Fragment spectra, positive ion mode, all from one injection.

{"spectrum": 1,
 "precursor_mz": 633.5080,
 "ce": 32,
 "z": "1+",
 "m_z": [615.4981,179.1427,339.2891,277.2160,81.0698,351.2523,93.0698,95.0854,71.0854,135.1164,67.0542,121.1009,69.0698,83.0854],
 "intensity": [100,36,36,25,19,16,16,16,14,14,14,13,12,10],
 "ion": ["C39H67O5+ (loss of H2O)","C12H19O+","C21H39O3+","C18H29O2+","C6H9+","C21H35O4+","C7H9+","C7H11+","C5H11+","C10H15+","C5H7+","","C5H9+","C6H11+"]}
Annotation: Tentative composition C39H69O6+. RT = 8.1 min

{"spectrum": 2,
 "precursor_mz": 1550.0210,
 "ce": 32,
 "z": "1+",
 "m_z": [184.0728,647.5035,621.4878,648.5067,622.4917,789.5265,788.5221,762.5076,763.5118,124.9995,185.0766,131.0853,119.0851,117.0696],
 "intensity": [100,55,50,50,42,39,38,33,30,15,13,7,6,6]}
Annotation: Tentative composition C86H148N2NaO16P2+. Another ion of the same compound would help confirm this. Much of the strong signal is not assigned to this ion. RT = 8.1 min

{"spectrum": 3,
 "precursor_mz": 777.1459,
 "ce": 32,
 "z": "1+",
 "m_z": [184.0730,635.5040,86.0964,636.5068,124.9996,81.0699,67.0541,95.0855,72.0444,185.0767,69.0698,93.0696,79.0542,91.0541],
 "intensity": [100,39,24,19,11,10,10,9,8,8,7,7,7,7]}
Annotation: Small ions: 95.0855 C7H11+, 93.0696 C7H9+, 91.0541 C7H7+, 86.0964 C5H12N+, 81.0699 C6H9+, 79.0542 C6H7+, 72.0444 C3H6NO+, 69.0698 C5H9+, 67.0541 C5H7+. RT = 8.2 min

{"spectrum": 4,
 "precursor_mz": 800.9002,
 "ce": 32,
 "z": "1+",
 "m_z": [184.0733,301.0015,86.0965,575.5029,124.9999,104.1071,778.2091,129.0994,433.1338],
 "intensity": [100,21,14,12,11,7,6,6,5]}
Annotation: Small ions: 104.1071 C5H14NO+, 86.0965 C5H12N+. RT = 8.3 min

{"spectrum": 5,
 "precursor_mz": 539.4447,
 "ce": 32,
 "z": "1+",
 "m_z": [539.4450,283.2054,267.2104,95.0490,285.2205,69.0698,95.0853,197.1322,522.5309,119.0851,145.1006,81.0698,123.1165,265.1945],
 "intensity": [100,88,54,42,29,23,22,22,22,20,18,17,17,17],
 "ion": ["C36H59O3+ (precursor)","C20H27O+","C20H27+","C6H7O+","C20H29O+","C5H9+","C7H11+","C15H17+","","C9H11+","C11H13+","C6H9+","","C20H25+"]}
Annotation: Tentative composition C36H59O3+. (p = 0.59). RT = 8.4 min

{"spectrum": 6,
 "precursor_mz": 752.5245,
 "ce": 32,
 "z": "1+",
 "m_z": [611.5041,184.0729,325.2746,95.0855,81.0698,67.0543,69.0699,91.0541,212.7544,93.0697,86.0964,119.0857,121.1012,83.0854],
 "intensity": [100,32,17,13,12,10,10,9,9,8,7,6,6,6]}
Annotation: Losses from the precursor: C2H8NO4P to 611.5041. Small ions: 119.0857 C9H11+, 95.0855 C7H11+, 93.0697 C7H9+, 91.0541 C7H7+, 86.0964 C5H12N+, 83.0854 C6H11+, 81.0698 C6H9+, 69.0699 C5H9+, 67.0543 C5H7+. RT = 8.4 min

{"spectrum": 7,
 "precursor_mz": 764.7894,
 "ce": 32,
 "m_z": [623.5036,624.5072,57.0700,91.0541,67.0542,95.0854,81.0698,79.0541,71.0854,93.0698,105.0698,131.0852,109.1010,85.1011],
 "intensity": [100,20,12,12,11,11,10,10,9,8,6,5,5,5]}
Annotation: Small ions: 131.0852 C10H11+, 109.1010 C8H13+, 105.0698 C8H9+, 95.0854 C7H11+, 93.0698 C7H9+, 91.0541 C7H7+, 85.1011 C6H13+, 81.0698 C6H9+, 79.0541 C6H7+, 71.0854 C5H11+, 67.0542 C5H7+, 57.0700 C4H9+. The spectrum may be mixed. RT = 8.5 min

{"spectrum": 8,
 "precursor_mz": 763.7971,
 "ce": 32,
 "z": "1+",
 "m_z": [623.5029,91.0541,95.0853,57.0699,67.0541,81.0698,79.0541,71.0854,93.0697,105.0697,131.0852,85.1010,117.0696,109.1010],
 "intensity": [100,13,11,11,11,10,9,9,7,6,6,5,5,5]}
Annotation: Small ions: 131.0852 C10H11+, 117.0696 C9H9+, 109.1010 C8H13+, 105.0697 C8H9+, 95.0853 C7H11+, 93.0697 C7H9+, 91.0541 C7H7+, 85.1010 C6H13+, 81.0698 C6H9+, 79.0541 C6H7+, 71.0854 C5H11+, 67.0541 C5H7+, 57.0699 C4H9+. RT = 8.5 min

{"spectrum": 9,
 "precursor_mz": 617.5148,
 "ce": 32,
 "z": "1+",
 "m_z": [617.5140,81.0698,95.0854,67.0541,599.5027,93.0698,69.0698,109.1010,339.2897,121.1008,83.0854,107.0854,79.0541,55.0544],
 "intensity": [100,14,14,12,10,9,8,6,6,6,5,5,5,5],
 "ion": ["C39H69O5+ (precursor)","C6H9+","C7H11+","C5H7+","C39H67O4+ (loss of H2O)","C7H9+","C5H9+","C8H13+","C21H39O3+","","C6H11+","C8H11+","C6H7+","C4H7+"]}
Annotation: Tentative composition C39H69O5+. (p = 0.70). RT = 8.7 min

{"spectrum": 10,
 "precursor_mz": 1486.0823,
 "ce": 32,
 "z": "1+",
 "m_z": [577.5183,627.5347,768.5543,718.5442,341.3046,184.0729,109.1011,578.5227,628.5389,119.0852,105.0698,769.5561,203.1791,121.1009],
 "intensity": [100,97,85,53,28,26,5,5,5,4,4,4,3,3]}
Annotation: The ion is C80H156N2NaO16P2+. Another ion of the same compound would help confirm this. Much of the strong signal is not assigned to this ion. RT = 8.8 min

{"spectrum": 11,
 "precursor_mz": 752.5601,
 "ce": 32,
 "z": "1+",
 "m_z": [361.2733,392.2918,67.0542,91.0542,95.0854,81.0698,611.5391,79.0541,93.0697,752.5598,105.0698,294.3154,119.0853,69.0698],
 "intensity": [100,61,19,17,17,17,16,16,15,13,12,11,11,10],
 "ion": ["C23H37O3+","","C5H7+","C7H7+","C7H11+","C6H9+","C41H71O3+","C6H7+","C7H9+","C43H79NO7P+ (precursor)","C8H9+","C20H40N+","C9H11+","C5H9+"]}
Annotation: Likely formula C43H78NO7P ([M+H]+, ion C43H79NO7P+). (p = 0.98). RT = 8.9 min

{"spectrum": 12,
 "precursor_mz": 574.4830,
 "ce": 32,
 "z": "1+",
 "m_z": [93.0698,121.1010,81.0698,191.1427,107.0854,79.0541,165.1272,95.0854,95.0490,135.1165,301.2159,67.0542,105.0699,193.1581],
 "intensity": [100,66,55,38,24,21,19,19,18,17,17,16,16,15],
 "ion": ["C7H9+","","C6H9+","C13H19O+","C8H11+","C6H7+","C11H17O+","C7H11+","C6H7O+","C10H15+","C20H29O2+","C5H7+","C8H9+","C13H21O+"]}
Annotation: Tentative composition C36H64NO4+. (p = 0.54). RT = 8.9 min

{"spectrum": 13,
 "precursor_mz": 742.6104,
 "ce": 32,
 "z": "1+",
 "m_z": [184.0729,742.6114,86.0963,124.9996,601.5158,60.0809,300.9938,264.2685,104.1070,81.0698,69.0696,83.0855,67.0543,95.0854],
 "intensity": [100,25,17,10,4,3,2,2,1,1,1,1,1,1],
 "ion": ["C5H15NO4P+","C43H85NO6P+ (precursor)","C5H12N+","C2H6O4P+","","","","","","","","","",""]}
Annotation: Tentative composition C43H85NO6P+. Another ion of the same compound would help confirm this. (p = 0.81). RT = 9.0 min

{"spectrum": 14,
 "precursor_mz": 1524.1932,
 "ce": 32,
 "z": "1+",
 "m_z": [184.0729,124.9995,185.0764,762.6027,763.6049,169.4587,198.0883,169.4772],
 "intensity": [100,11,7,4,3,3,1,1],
 "ion": ["C5H15NO4P+","C2H6O4P+","","","","","",""]}
Annotation: Probably PC 34:0, C42H84NO8P, as [2M+H]+. Another ion of the same compound would help confirm this. (p = 0.83). RT = 9.0 min

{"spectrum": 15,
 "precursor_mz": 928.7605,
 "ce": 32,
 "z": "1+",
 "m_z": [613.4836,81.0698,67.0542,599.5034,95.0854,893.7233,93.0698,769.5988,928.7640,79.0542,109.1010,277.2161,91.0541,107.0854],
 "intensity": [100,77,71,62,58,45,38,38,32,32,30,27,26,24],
 "ion": ["C39H65O5+","C6H9+","C5H7+","C39H67O4+","C7H11+","C57H97O7+ (loss of H2O + NH3)","C7H9+","C48H81O7+","C57H102NO8+ (precursor)","C6H7+","C8H13+","C18H29O2+","C7H7+","C8H11+"]}
Annotation: Tentative composition C57H102NO8+. RT = 9.0 min

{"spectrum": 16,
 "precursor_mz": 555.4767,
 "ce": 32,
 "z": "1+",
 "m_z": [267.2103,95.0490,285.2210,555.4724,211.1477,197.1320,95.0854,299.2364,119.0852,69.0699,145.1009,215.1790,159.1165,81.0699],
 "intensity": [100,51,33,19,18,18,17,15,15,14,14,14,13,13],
 "ion": ["C20H27+","C6H7O+","C20H29O+","C37H63O3+ (precursor)","C16H19+","C15H17+","C7H11+","C21H31O+","C9H11+","C5H9+","C11H13+","C16H23+","C12H15+","C6H9+"]}
Annotation: Tentative composition C37H63O3+. (p = 0.68). RT = 9.0 min

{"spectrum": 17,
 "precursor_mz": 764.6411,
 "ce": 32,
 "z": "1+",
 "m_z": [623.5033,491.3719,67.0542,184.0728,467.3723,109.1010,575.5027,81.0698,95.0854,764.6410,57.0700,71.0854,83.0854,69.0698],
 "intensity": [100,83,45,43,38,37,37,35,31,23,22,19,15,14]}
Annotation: Small ions: 109.1010 C8H13+, 95.0854 C7H11+, 83.0854 C6H11+, 81.0698 C6H9+, 71.0854 C5H11+, 69.0698 C5H9+, 67.0542 C5H7+, 57.0700 C4H9+. The spectrum may be mixed. RT = 9.1 min

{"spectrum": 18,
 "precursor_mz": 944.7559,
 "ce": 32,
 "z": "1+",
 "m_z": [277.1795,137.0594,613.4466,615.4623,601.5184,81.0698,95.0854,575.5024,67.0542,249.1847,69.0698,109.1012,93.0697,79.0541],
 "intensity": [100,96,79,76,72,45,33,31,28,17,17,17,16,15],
 "ion": ["C17H25O3+","C8H9O2+","C38H61O6+","C38H63O6+","C39H69O4+","C6H9+","C7H11+","C37H67O4+","C5H7+","C16H25O2+","C5H9+","C8H13+","C7H9+","C6H7+"]}
Annotation: Tentative composition C57H102NO9+. (p = 0.69). RT = 9.1 min

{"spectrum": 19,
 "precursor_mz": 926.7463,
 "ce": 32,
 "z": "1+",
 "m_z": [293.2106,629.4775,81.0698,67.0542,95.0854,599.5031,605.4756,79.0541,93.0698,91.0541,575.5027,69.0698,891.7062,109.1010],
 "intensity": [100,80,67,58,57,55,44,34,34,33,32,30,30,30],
 "ion": ["C18H29O3+","","C6H9+","C5H7+","C7H11+","","","C6H7+","C7H9+","C7H7+","","C5H9+","","C8H13+"]}
Annotation: Tentative composition C55H101NNaO8+. Another ion of the same compound would help confirm this. (p = 0.89). RT = 9.1 min

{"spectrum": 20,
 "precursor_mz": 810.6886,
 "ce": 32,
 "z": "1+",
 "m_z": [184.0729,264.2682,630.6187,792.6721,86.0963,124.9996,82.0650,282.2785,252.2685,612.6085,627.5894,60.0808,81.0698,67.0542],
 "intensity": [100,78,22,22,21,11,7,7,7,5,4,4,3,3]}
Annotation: Small ions: 86.0963 C5H12N+, 82.0650 C5H8N+. RT = 9.2 min

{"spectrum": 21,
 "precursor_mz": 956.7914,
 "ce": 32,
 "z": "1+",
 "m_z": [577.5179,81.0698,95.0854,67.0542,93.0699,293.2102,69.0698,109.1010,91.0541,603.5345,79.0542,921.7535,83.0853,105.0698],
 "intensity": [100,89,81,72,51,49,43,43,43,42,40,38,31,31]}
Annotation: Losses from the precursor: H2O + NH3 to 921.7535. Small ions: 109.1010 C8H13+, 105.0698 C8H9+, 95.0854 C7H11+, 93.0699 C7H9+, 91.0541 C7H7+, 83.0853 C6H11+, 81.0698 C6H9+, 79.0542 C6H7+, 69.0698 C5H9+, 67.0542 C5H7+. RT = 9.4 min

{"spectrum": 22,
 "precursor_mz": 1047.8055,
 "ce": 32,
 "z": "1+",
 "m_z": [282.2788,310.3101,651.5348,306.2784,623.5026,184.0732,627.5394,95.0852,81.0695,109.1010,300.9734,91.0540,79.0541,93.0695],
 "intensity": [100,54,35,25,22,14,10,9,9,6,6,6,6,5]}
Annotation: Small ions: 109.1010 C8H13+, 95.0852 C7H11+, 91.0540 C7H7+, 81.0695 C6H9+, 79.0541 C6H7+. RT = 9.4 min

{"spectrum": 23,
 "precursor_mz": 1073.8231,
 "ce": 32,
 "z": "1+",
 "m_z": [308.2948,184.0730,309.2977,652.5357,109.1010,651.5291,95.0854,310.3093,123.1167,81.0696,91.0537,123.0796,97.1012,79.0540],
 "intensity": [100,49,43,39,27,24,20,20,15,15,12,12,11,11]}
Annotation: Small ions: 109.1010 C8H13+, 97.1012 C7H13+, 95.0854 C7H11+, 91.0537 C7H7+, 81.0696 C6H9+, 79.0540 C6H7+. RT = 9.4 min

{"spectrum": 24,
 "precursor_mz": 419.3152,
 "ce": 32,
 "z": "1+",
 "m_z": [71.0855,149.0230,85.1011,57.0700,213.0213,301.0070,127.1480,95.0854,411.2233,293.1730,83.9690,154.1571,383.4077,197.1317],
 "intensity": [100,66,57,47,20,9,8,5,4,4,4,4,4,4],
 "ion": ["C5H11+","C8H5O3+","C6H13+","C4H9+","","","C9H19+","C7H11+","","C17H25O4+","","","",""]}
Annotation: Likely formula C26H42O4 ([M+H]+, ion C26H43O4+). (p = 0.95). RT = 9.4 min.
Candidates for C26H42O4 [M+H]+, with the chance of each: Diisononyl phthalate, CC(C)CCCCCCOC(=O)c1ccccc1C(=O)OCCCCCCC(C)C: 0.30; Bis(3,5,5-trimethylhexyl) phthalate, CC(CCOC(=O)c1ccccc1C(=O)OCCC(C)CC(C)(C)C)CC(C)(C)C: 0.05; bis(2,4-dimethylheptyl) benzene-1,2-dicarboxylate, CCCC(C)CC(C)COC(=O)c1ccccc1C(=O)OCC(C)CC(C)CCC: 0.03; other: 0.62

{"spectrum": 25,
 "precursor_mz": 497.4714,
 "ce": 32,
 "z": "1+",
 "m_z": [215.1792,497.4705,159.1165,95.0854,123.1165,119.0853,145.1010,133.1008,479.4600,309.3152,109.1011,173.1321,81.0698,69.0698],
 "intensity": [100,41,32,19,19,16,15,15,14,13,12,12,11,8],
 "ion": ["C16H23+","C35H61O+ (precursor)","C12H15+","C7H11+","","C9H11+","C11H13+","C10H13+","C35H59+ (loss of H2O)","C21H41O+","C8H13+","C13H17+","C6H9+","C5H9+"]}
Annotation: Tentative composition C35H61O+. (p = 0.62). RT = 9.4 min

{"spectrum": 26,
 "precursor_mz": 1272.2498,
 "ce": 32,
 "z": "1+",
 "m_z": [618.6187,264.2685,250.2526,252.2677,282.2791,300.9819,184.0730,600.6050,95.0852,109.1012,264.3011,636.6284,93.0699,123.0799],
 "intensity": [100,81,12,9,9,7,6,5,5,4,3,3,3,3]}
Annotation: Tentative composition C82H163N2O6+. Much of the strong signal is not assigned to this ion. RT = 9.5 min

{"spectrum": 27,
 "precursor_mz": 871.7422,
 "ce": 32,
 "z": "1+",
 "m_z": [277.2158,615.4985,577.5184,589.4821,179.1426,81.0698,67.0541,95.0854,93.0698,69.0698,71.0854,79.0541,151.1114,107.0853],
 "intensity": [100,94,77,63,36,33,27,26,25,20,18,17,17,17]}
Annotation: Small ions: 107.0853 C8H11+, 95.0854 C7H11+, 93.0698 C7H9+, 81.0698 C6H9+, 79.0541 C6H7+, 71.0854 C5H11+, 69.0698 C5H9+, 67.0541 C5H7+. RT = 9.6 min

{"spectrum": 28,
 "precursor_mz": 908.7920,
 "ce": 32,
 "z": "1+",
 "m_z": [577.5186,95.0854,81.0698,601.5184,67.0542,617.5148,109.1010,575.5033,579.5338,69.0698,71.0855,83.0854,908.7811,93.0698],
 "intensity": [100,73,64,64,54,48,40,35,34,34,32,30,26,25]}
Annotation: Small ions: 109.1010 C8H13+, 95.0854 C7H11+, 93.0698 C7H9+, 83.0854 C6H11+, 81.0698 C6H9+, 71.0855 C5H11+, 69.0698 C5H9+, 67.0542 C5H7+. RT = 9.6 min

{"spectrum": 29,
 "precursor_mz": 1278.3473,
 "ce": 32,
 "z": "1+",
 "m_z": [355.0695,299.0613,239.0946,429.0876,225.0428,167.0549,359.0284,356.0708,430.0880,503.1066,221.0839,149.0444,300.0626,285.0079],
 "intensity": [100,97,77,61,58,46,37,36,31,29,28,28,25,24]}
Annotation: Unknown. RT = 9.7 min

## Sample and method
Organism: Mus musculus
Mass spectrometer: Thermo Q Exactive HF hybrid Orbitrap
Material: liver
Medium: standard chow diet
Title: Untargeted lipidomics of WT and Cyp2c44(-/-) mice liver.
